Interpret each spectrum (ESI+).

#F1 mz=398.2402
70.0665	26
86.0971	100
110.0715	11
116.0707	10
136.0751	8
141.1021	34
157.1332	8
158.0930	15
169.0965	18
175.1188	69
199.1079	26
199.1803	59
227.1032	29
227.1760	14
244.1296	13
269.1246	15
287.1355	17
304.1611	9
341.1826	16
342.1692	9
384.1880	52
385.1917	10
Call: By mass alone: 157.1332 C8H17N2O+, 141.1021 C7H13N2O+, 116.0707 C5H10NO2+, 110.0715 C5H8N3+. No confident formula. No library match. Retention 3.1 min.

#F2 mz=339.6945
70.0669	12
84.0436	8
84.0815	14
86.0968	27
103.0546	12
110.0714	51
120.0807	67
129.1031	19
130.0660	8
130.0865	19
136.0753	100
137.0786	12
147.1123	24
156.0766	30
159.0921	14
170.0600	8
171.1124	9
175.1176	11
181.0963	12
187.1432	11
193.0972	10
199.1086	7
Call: By mass alone: 136.0753 C8H10NO+, 130.0865 C6H12NO2+, 110.0714 C5H8N3+, 103.0546 C8H7+, 86.0968 C5H12N+. Possible markers: 136.0753 (tyrosine immonium), 110.0714 (histidine immonium), 86.0968 (leucine or isoleucine immonium). No confident formula. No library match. Retention 3.1 min.

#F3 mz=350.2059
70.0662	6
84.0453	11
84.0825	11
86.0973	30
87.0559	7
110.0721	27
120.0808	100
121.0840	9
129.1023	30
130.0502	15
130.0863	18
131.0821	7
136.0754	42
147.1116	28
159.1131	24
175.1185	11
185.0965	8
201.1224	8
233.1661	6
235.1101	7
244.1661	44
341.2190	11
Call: Likely formula C18H27N3O4 ([M+H]+, ion C18H28N3O4+). (p = 0.90). Retention 3.0 min.
Peaks: 84.0453 C4H6NO+; 86.0973 C5H12N+; 87.0559 C3H7N2O+; 110.0721 C5H8N3+; 130.0502 C5H8NO3+; 130.0863 C6H12NO2+; 131.0821 C5H11N2O2+; 136.0754 C8H10NO+; 159.1131 C7H15N2O2+; 185.0965 C13H13O+; 244.1661 C11H22N3O3+

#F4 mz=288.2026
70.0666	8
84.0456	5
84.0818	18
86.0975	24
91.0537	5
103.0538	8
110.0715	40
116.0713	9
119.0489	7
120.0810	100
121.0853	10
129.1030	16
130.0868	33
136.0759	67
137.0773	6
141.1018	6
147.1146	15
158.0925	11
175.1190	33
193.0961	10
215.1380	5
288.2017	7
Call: Candidate ion formulas, none certain: C12H26N5O3+ (59% of fragment height). The first would be C12H25N5O3 as [M+H]+. Assuming C12H26N5O3+: fragment formulas: 175.1190 C6H15N4O2+, 158.0925 C6H12N3O2+, 141.1018 C7H13N2O+, 136.0759 C8H10NO+, 130.0868 C6H12NO2+, 119.0489 C8H7O+, 116.0713 C5H10NO2+, 110.0715 C5H8N3+, 103.0538 C8H7+, 91.0537 C7H7+, 84.0818 C5H10N+. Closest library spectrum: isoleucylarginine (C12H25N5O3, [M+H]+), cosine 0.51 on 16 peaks; too weak to name it. Retention 3.0 min.

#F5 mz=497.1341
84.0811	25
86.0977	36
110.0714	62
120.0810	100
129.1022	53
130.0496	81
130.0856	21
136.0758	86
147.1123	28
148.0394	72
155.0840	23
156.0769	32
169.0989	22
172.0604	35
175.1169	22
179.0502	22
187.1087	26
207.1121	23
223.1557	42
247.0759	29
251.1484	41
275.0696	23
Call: Likely formula C20H24N4O9S ([M+H]+, ion C20H25N4O9S+). Class: Carboxylic acids and derivatives. A better scan would help confirm this. (p = 0.75). Retention 3.0 min.
Peaks: 84.0811 C5H10N+; 110.0714 C5H8N3+; 130.0496 C5H8NO3+; 130.0856 C6H12NO2+; 136.0758 C8H10NO+; 147.1123 C6H15N2O2+; 148.0394 C8H6NO2+; 156.0769 C6H10N3O2+; 172.0604 C7H10NO4+; 187.1087 C8H15N2O3+; 207.1121 C11H15N2O2+; 223.1557 C11H19N4O+; 247.0759 C17H11O2+

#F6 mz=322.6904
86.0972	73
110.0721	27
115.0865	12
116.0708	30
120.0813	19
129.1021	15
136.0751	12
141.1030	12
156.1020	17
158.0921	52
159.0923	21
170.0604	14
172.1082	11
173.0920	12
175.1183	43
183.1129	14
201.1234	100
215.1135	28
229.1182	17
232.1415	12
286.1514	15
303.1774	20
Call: By mass alone: 116.0708 C5H10NO2+, 115.0865 C5H11N2O+. No confident formula. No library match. Retention 3.1 min.

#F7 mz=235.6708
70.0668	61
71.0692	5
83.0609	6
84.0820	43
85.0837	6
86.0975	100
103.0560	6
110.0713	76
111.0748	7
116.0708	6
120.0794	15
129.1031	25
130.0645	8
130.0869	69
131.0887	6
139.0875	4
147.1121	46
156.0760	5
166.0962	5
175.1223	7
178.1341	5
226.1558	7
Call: No confident formula. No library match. Retention 3.0 min.

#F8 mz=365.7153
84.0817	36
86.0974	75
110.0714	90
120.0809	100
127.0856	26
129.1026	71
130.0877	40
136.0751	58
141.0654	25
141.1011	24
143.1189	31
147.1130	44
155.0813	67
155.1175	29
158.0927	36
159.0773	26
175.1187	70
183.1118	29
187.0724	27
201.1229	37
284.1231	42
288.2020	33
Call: By mass alone: 158.0927 C6H12N3O2+, 155.1175 C8H15N2O+, 155.0813 C7H11N2O2+, 147.1130 C6H15N2O2+, 141.0654 C6H9N2O2+, 110.0714 C5H8N3+. Possible markers: 110.0714 (histidine immonium). No confident formula. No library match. Retention 3.1 min.

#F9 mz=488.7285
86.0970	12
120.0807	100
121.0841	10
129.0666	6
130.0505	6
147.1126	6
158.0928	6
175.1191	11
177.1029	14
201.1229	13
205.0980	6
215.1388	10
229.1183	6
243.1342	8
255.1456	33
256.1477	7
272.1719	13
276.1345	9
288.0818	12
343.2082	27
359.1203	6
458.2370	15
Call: By mass alone: 158.0928 C6H12N3O2+, 147.1126 C6H15N2O2+, 130.0505 C5H8NO3+, 86.0970 C5H12N+. No confident formula. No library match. Retention 2.9 min.

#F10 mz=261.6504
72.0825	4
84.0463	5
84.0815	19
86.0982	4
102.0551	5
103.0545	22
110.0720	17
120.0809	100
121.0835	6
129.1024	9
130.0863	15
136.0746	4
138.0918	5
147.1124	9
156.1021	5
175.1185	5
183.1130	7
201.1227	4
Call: No confident formula. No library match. Retention 3.0 min.

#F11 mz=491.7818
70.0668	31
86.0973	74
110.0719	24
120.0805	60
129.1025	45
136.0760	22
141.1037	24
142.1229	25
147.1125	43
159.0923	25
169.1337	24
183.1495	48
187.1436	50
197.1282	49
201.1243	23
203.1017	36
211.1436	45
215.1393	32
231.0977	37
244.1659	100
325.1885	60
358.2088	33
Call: By mass alone: 169.1337 C9H17N2O+, 159.0923 C10H11N2+, 147.1125 C6H15N2O2+, 142.1229 C8H16NO+, 136.0760 C8H10NO+. Possible markers: 159.0923 (tryptophan immonium), 136.0760 (tyrosine immonium). No confident formula. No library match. Retention 3.1 min.

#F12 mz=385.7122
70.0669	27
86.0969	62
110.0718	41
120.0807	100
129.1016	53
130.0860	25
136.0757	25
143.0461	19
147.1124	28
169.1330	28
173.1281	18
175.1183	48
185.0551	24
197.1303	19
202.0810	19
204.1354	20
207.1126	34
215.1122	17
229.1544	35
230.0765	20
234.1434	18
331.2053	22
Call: By mass alone: 147.1124 C6H15N2O2+, 136.0757 C8H10NO+, 130.0860 C6H12NO2+, 86.0969 C5H12N+. Possible markers: 136.0757 (tyrosine immonium). No confident formula. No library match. Retention 3.0 min.

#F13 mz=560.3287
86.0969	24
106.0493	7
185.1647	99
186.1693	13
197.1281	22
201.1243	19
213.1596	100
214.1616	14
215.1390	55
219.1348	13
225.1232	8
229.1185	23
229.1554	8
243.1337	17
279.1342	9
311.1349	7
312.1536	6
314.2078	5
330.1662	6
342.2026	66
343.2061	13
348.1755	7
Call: [M+H]+ of C25H45N5O9; a weak lead is CCC(C)C(NC(=O)C(NC(=O)C(CC(C)C)NC(=O)C(N)CCC(=O)O)C(C)C)C(=O)NC(CO)C(=O)O or something close to it. (p = 0.52). Retention 3.1 min.
Peaks: 86.0969 C5H12N+; 106.0493 C3H8NO3+; 185.1647 C10H21N2O+; 197.1281 C10H17N2O2+; 201.1243 C9H17N2O3+; 213.1596 C11H21N2O2+; 215.1390 C10H19N2O3+; 219.1348 C9H19N2O4+; 225.1232 C11H17N2O3+; 229.1185 C10H17N2O4+; 229.1554 C11H21N2O3+; 243.1337 C11H19N2O4+; 279.1342 C14H19N2O4+; 314.2078 C15H28N3O4+; 330.1662 C14H24N3O6+; 342.2026 C16H28N3O5+; 348.1755 C14H26N3O7+

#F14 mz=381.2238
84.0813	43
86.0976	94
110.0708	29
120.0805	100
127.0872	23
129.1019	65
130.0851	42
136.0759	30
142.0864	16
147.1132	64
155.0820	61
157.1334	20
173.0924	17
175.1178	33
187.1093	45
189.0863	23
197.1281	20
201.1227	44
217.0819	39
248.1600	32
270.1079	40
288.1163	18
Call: By mass alone: 173.0924 C7H13N2O3+, 157.1334 C8H17N2O+, 155.0820 C7H11N2O2+, 147.1132 C6H15N2O2+, 142.0864 C7H12NO2+, 136.0759 C8H10NO+, 110.0708 C5H8N3+, 84.0813 C5H10N+. Possible markers: 136.0759 (tyrosine immonium), 110.0708 (histidine immonium), 84.0813 (lysine or pipecolate immonium). No confident formula. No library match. Retention 3.0 min.

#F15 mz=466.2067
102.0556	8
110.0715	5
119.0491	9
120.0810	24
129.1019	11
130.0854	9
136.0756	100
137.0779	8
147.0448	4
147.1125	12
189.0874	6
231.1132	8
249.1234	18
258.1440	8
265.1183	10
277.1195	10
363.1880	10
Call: By mass alone: 147.1125 C6H15N2O2+, 136.0756 C8H10NO+. Possible markers: 136.0756 (tyrosine immonium). No confident formula. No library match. Retention 3.0 min.

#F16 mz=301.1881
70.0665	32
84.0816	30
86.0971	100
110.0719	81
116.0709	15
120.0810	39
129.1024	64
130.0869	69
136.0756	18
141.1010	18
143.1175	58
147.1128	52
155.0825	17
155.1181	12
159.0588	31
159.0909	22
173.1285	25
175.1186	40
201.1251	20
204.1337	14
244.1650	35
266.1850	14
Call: By mass alone: 173.1285 C8H17N2O2+, 155.1181 C8H15N2O+, 147.1128 C6H15N2O2+, 136.0756 C8H10NO+, 130.0869 C6H12NO2+, 116.0709 C5H10NO2+. Possible markers: 136.0756 (tyrosine immonium). No confident formula. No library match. Retention 3.0 min.

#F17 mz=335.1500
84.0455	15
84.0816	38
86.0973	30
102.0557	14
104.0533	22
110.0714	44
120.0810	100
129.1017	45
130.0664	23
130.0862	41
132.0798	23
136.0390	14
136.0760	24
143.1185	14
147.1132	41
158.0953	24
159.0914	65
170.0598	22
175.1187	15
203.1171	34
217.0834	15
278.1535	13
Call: By mass alone: 159.0914 C10H11N2+, 147.1132 C6H15N2O2+, 143.1185 C7H15N2O+, 136.0760 C8H10NO+, 130.0862 C6H12NO2+, 110.0714 C5H8N3+. Possible markers: 159.0914 (tryptophan immonium), 136.0760 (tyrosine immonium), 110.0714 (histidine immonium). No confident formula. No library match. Retention 3.0 min.

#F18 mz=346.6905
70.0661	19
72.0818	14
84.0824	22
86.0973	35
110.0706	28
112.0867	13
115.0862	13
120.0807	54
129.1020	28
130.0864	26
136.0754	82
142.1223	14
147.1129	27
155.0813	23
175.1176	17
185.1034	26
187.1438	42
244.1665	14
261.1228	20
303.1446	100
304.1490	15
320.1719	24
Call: By mass alone: 142.1223 C8H16NO+, 136.0754 C8H10NO+, 130.0864 C6H12NO2+, 115.0862 C5H11N2O+, 112.0867 C5H10N3+. Possible markers: 136.0754 (tyrosine immonium). No confident formula. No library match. Retention 3.0 min.

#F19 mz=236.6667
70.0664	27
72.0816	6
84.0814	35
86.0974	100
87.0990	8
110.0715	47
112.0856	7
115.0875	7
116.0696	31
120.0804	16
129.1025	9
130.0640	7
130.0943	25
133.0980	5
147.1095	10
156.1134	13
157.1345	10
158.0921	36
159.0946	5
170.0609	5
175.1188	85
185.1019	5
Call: No confident formula. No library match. Retention 3.0 min.

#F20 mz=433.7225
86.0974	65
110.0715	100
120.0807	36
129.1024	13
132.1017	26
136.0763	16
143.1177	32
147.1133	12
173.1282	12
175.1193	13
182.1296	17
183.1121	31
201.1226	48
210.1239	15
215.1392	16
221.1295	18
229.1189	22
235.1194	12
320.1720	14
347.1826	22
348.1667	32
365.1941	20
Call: By mass alone: 173.1282 C8H17N2O2+, 147.1133 C6H15N2O2+, 143.1177 C7H15N2O+, 136.0763 C8H10NO+, 132.1017 C6H14NO2+, 110.0715 C5H8N3+. Possible markers: 136.0763 (tyrosine immonium), 110.0715 (histidine immonium). No confident formula. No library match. Retention 3.1 min.

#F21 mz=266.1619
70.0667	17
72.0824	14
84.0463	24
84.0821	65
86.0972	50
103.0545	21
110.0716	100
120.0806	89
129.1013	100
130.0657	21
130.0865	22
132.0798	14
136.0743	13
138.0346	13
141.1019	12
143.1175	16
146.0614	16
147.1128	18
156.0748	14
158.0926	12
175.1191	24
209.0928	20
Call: Precursor loses C6H12O6 to 86.0972. By mass alone: 158.0926 C6H12N3O2+, 147.1128 C6H15N2O2+, 143.1175 C7H15N2O+, 141.1019 C7H13N2O+, 130.0865 C6H12NO2+, 130.0657 C9H8N+, 110.0716 C5H8N3+, 103.0545 C8H7+. Possible markers: 130.0657 (indole methylene), 110.0716 (histidine immonium). No confident formula. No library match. Retention 2.9 min.

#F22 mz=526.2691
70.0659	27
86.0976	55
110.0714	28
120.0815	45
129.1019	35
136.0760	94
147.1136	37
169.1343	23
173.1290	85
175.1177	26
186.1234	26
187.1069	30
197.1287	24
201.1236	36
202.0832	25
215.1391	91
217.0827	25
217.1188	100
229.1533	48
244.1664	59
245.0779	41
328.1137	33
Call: By mass alone: 173.1290 C8H17N2O2+, 136.0760 C8H10NO+, 110.0714 C5H8N3+. Possible markers: 136.0760 (tyrosine immonium), 110.0714 (histidine immonium). No confident formula. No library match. Retention 3.1 min.

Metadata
Source: Mus musculus
Acquired on: impact
Study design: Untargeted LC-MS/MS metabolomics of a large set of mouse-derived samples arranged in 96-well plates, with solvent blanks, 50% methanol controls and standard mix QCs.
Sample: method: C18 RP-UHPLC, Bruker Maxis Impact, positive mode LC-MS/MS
